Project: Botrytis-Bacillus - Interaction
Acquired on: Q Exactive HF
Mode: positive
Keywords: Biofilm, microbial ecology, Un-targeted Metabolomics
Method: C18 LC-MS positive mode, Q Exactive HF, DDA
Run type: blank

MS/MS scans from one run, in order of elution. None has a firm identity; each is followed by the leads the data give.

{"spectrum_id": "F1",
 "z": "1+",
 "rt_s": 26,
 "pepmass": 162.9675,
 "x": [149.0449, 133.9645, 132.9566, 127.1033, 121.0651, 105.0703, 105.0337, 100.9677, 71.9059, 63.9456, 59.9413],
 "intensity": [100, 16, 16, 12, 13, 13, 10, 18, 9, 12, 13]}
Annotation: Reads as siloxane background ion. (p = 0.95)

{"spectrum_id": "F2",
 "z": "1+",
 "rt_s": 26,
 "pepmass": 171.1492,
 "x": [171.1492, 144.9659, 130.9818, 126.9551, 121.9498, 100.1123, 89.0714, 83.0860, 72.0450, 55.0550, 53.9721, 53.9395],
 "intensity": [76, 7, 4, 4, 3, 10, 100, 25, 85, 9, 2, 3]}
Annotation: Ion C9H19N2O+, likely [M+H]+ of C9H18N2O; structure open. (p = 0.89).
Ranked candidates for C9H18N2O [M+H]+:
3-Cyclohexyl-1,1-dimethylurea, CN(C)C(=O)NC1CCCCC1 28%
other 72%
Peaks:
171.1492 precursor
100.1123 C6H14N+
89.0714 C3H9N2O+
83.0860 C6H11+
72.0450 C3H6NO+
55.0550 C4H7+

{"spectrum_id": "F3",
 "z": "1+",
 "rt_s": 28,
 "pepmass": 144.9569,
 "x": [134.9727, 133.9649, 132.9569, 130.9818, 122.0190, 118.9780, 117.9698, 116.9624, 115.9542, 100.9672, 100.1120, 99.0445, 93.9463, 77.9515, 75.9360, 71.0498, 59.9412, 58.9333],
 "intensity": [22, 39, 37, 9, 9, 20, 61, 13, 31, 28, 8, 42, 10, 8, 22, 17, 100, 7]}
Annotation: Reads as inorganic or metal-containing ion. (p = 0.80)

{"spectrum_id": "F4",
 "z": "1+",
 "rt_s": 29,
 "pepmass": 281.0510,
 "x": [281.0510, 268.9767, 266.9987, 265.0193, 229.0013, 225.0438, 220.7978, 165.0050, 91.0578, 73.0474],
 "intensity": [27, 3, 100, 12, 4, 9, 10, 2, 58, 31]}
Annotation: Reads as siloxane background ion. (p = 0.95)

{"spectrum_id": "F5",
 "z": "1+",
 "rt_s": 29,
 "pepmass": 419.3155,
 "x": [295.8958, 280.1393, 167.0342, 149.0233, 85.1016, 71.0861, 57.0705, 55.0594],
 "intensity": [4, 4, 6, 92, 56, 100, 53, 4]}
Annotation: Ion C26H43O4+, likely [M+H]+ of C26H42O4; structure open. (p = 0.98).
Ranked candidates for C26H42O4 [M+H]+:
Diisononyl phthalate, CC(C)CCCCCCOC(=O)c1ccccc1C(=O)OCCCCCCC(C)C 30%
Bis(3,5,5-trimethylhexyl) phthalate, CC(CCOC(=O)c1ccccc1C(=O)OCCC(C)CC(C)(C)C)CC(C)(C)C 5%
bis(2,4-dimethylheptyl) benzene-1,2-dicarboxylate, CCCC(C)CC(C)COC(=O)c1ccccc1C(=O)OCC(C)CC(C)CCC 3%
other 62%
Peaks:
167.0342 C8H7O4+
149.0233 C8H5O3+
85.1016 C6H13+
71.0861 C5H11+
57.0705 C4H9+

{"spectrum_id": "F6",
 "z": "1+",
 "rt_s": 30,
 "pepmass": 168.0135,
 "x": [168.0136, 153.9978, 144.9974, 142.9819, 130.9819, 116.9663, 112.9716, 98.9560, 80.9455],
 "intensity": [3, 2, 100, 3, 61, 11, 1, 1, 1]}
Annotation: Reads as inorganic or metal-containing ion. This scan alone may not settle the call. (p = 0.78)

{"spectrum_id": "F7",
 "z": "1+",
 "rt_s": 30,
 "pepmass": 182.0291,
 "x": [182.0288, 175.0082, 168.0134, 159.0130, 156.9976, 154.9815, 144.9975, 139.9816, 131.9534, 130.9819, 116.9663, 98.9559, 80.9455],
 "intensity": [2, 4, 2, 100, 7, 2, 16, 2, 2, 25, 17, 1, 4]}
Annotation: Reads as inorganic or metal-containing ion. This scan alone may not settle the call. (p = 0.78)

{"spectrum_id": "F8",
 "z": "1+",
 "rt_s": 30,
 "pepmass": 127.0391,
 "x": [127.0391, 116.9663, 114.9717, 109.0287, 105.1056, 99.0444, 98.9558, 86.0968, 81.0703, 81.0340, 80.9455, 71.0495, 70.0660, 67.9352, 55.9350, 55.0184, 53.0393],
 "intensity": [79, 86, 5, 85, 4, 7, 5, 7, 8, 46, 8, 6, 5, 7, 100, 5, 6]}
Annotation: Ion formula C6H7O3+; adduct and structure open. This scan alone may not settle the call.
